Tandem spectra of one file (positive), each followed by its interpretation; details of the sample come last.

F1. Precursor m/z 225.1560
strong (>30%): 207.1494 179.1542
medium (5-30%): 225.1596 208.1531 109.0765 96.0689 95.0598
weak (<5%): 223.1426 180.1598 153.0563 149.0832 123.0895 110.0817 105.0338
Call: Unassigned. It comes off at 2.8 min.

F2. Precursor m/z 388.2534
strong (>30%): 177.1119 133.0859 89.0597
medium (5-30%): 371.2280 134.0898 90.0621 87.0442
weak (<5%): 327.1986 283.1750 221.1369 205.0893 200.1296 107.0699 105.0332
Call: Likely Octaethylene glycol, OCCOCCOCCOCCOCCOCCOCCOCCO (C16H34O9, [M+NH4]+). Likely class: Organooxygen compounds. (p = 0.89). It comes off at 2.8 min.
Peak formulas, by exact mass: 87.0442 C4H7O2+ | 89.0597 C4H9O2+ from *CCOCCO | 133.0859 C6H13O3+ from *CCOCCOCCO | 177.1119 C8H17O4+ from *CCOCCOCCOCCO | 371.2280 C16H35O9+
Chance of each structure for C16H34O9 [M+NH4]+: 0.89 Octaethylene glycol, OCCOCCOCCOCCOCCOCCOCCOCCO | 0.11 other

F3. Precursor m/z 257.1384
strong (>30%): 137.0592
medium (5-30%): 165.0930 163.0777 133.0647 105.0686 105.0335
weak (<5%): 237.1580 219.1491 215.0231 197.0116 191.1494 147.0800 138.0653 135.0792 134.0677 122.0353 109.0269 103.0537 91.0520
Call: C13H21O5+; most likely C13H20O5 as [M+H]+. No structure assigned. A better scan would help confirm this. (p = 0.93). It comes off at 2.6 min.
Peak formulas, by exact mass: 105.0335 C7H5O+ | 133.0647 C9H9O+ | 137.0592 C8H9O2+
Chance of each structure for C13H20O5 [M+H]+: 0.45 2-[4-(3-Hydroxypropyl)-2-methoxyphenoxy]-1,3-propanediol, COc1cc(CCCO)ccc1OC(CO)CO | 0.55 other

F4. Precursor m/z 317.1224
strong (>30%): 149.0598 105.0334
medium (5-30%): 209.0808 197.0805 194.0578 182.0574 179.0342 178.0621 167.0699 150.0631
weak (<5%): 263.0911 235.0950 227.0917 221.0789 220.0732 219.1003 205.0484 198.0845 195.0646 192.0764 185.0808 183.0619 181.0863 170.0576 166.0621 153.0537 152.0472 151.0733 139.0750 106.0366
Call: C14H21O8+; most likely C14H20O8 as [M+H]+. No structure assigned. A better scan would help confirm this. (p = 0.78). It comes off at 2.5 min.
Peak formulas, by exact mass: 105.0334 C7H5O+ | 149.0598 C9H9O2+ | 167.0699 C9H11O3+ | 178.0621 C10H10O3+• | 181.0863 C10H13O3+ | 182.0574 C9H10O4+• | 194.0578 C10H10O4+• | 197.0805 C10H13O4+ | 209.0808 C11H13O4+

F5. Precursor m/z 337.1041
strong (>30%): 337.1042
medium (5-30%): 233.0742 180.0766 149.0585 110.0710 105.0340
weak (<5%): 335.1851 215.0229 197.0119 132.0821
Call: Likely Diethylene glycol dibenzoate, O=C(OCCOCCOC(=O)c1ccccc1)c1ccccc1 (C18H18O5, [M+Na]+). A better scan would help confirm this. (p = 0.79). It comes off at 2.7 min.
Peak formulas, by exact mass: 105.0340 C7H5O+ benzoyl | 337.1042 C18H18NaO5+ (precursor)
Chance of each structure for C18H18O5 [M+Na]+: 0.79 Diethylene glycol dibenzoate, O=C(OCCOCCOC(=O)c1ccccc1)c1ccccc1 | 0.21 other

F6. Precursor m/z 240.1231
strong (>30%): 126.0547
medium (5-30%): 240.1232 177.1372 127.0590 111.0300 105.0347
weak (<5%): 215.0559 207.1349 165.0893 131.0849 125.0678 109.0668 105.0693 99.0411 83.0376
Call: C12H18NO4+; most likely C12H17NO4 as [M+H]+. No structure assigned. A better scan would help confirm this. (p = 0.71). It comes off at 2.8 min.
Peak formulas, by exact mass: 126.0547 C6H8NO2+ | 240.1232 C12H18NO4+ (precursor)
Chance of each structure for C12H17NO4 [M+H]+: 0.17 6-(3-hydroxy-2-methyl-4-oxo-1-pyridinyl)hexanoic acid, Cc1c(O)c(=O)ccn1CCCCCC(=O)O | 0.03 6-(4-hydroxy-2-methyl-6-oxo-1-pyridinyl)hexanoic acid, Cc1cc(O)cc(=O)n1CCCCCC(=O)O | 0.80 other

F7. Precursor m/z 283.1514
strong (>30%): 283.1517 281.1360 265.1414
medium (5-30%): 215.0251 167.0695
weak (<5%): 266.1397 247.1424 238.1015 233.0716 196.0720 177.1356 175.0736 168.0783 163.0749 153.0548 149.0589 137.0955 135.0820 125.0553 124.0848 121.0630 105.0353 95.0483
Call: Ion formula probably C13H24NaO5+. Possibly formed in the source. It comes off at 2.8 min.

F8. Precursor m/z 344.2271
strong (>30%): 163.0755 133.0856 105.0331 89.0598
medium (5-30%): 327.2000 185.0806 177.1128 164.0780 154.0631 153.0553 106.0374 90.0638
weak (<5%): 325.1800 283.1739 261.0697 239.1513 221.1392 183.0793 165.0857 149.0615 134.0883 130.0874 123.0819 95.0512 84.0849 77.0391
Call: Likely heptaethylene glycol, OCCOCCOCCOCCOCCOCCOCCO (C14H30O8, [M+NH4]+). Likely class: Organooxygen compounds. (p = 0.88). It comes off at 2.6 min.
Peak formulas, by exact mass: 89.0598 C4H9O2+ from *CCOCCO | 105.0331 C7H5O+ | 133.0856 C6H13O3+ from *CCOCCOCCO | 153.0553 C8H9O3+ | 163.0755 C10H11O2+ | 177.1128 C8H17O4+ from *CCOCCOCCOCCO | 185.0806 C9H13O4+ | 283.1739 C12H27O7+ from *OCCOCCOCCOCCOCCOCCO | 327.2000 C14H31O8+
Chance of each structure for C14H30O8 [M+NH4]+: 0.88 heptaethylene glycol, OCCOCCOCCOCCOCCOCCOCCO | 0.12 other

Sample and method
Source: Homo sapiens
MS platform: maXis
Preparation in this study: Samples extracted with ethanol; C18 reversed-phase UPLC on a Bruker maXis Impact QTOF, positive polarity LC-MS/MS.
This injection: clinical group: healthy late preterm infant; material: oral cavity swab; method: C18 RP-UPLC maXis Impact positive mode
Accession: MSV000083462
